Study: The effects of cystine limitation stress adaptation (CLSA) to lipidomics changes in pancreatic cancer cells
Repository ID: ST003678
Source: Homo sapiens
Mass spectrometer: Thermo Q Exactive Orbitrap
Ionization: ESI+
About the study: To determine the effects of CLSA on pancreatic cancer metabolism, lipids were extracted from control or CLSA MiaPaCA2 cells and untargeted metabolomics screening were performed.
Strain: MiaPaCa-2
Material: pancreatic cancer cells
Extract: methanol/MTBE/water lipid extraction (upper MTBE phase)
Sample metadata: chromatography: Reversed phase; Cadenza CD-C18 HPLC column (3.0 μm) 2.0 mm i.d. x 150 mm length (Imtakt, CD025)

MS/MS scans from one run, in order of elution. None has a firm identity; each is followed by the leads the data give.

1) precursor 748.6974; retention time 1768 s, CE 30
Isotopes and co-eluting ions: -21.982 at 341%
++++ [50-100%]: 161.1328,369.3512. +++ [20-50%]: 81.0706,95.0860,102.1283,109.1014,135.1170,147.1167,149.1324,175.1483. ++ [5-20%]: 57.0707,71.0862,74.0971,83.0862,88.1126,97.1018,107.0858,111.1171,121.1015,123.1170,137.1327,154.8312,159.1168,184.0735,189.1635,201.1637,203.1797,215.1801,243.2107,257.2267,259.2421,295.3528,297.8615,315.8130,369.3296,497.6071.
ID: Small ions: 161.1328 C12H17+, 159.1168 C12H15+, 149.1324 C11H17+, 147.1167 C11H15+, 137.1327 C10H17+, 135.1170 C10H15+, 123.1170 C9H15+, 121.1015 C9H13+, 111.1171 C8H15+, 109.1014 C8H13+, 107.0858 C8H11+, 102.1283 C6H16N+, 97.1018 C7H13+, 95.0860 C7H11+, 88.1126 C5H14N+, 83.0862 C6H11+, 81.0706 C6H9+, 74.0971 C4H12N+, 71.0862 C5H11+.

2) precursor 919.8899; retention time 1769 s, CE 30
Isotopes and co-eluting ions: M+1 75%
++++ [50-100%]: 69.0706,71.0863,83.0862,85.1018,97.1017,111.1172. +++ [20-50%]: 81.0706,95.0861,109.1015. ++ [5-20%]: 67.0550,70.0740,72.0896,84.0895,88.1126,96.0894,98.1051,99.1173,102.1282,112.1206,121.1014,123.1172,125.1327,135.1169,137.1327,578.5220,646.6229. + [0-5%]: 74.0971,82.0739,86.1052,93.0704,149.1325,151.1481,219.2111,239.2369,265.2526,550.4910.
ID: Small ions: 137.1327 C10H17+, 135.1169 C10H15+, 125.1327 C9H17+, 123.1172 C9H15+, 121.1014 C9H13+, 111.1172 C8H15+, 109.1015 C8H13+, 102.1282 C6H16N+, 99.1173 C7H15+, 97.1017 C7H13+, 95.0861 C7H11+, 88.1126 C5H14N+, 85.1018 C6H13+, 83.0862 C6H11+, 81.0706 C6H9+, 71.0863 C5H11+.

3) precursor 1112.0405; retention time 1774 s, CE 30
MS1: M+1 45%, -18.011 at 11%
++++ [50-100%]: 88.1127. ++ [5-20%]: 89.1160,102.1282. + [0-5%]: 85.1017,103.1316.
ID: Small ions: 102.1282 C6H16N+, 88.1127 C5H14N+.

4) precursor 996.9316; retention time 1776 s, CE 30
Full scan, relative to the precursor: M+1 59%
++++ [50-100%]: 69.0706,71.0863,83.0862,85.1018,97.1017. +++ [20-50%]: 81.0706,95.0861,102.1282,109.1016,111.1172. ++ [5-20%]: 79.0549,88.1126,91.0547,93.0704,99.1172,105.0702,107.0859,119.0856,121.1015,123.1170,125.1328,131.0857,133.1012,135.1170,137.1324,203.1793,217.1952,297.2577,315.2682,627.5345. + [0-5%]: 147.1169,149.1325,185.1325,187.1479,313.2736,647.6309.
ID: Tentative composition C65H122NO5+. This ion alone may not settle the call.
Peak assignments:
69.0706: C5H9+
71.0863: C5H11+
79.0549: C6H7+
81.0706: C6H9+
83.0862: C6H11+
85.1018: C6H13+
88.1126: C5H14N+
91.0547: C7H7+
93.0704: C7H9+
95.0861: C7H11+
97.1017: C7H13+
99.1172: C7H15+
102.1282: C6H16N+
105.0702: C8H9+
107.0859: C8H11+
109.1016: C8H13+
111.1172: C8H15+
119.0856: C9H11+
121.1015: C9H13+
123.1170: C9H15+
125.1328: C9H17+
131.0857: C10H11+
133.1012: C10H13+
135.1170: C10H15+
137.1324: C10H17+
203.1793: C15H23+
217.1952: C16H25+
297.2577: C22H33+
315.2682: C22H35O+
627.5345: C41H71O4+

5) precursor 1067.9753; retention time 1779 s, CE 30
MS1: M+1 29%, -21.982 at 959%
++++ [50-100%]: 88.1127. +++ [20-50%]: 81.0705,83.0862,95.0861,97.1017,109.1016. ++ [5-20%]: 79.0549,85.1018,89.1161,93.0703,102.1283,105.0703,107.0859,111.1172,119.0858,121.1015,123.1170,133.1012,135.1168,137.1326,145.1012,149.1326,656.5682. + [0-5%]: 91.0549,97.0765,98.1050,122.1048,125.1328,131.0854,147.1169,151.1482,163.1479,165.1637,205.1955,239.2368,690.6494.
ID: Tentative composition C69H128NO6+. The selected precursor is its M+1 isotope peak.

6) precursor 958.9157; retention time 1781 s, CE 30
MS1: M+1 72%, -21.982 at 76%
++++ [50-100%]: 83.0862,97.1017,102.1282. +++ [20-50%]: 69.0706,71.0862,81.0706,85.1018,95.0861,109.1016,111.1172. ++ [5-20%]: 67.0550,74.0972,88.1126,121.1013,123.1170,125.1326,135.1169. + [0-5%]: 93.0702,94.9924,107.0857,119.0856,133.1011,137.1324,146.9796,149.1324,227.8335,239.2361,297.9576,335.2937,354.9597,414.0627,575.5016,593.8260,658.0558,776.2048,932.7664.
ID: Small ions: 135.1169 C10H15+, 125.1326 C9H17+, 123.1170 C9H15+, 121.1013 C9H13+, 111.1172 C8H15+, 109.1016 C8H13+, 102.1282 C6H16N+, 97.1017 C7H13+, 95.0861 C7H11+, 88.1126 C5H14N+, 85.1018 C6H13+, 83.0862 C6H11+, 81.0706 C6H9+, 74.0972 C4H12N+, 71.0862 C5H11+, 69.0706 C5H9+, 67.0550 C5H7+.

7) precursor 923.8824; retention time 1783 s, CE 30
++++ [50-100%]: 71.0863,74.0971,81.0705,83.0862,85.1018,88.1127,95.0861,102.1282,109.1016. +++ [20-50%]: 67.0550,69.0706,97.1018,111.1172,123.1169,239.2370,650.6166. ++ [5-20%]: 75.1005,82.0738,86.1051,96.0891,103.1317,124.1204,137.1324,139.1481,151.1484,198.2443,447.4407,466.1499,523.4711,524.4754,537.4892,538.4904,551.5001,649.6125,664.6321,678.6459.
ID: Tentative composition C58H116NO6+. The selected precursor is its M+1 isotope peak.

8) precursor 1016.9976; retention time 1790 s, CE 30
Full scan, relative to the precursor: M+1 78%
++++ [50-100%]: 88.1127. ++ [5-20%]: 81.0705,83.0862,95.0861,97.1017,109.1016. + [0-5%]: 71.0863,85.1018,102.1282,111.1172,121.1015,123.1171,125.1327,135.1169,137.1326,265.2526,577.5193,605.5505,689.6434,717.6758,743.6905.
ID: Small ions: 109.1016 C8H13+, 97.1017 C7H13+, 95.0861 C7H11+, 88.1127 C5H14N+, 83.0862 C6H11+, 81.0705 C6H9+.
